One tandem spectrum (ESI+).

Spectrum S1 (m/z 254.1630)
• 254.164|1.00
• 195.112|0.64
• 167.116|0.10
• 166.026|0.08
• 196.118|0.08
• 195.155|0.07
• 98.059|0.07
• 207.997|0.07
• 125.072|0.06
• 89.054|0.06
Unknown. Retention time: 87 s.

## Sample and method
Species: Homo sapiens
Instrument: maXis 4G
Preparation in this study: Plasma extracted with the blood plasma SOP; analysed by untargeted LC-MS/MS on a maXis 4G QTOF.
Material: blood plasma
Clinical group: liver cirrhosis
Dataset: Nobel twin study blood plasma
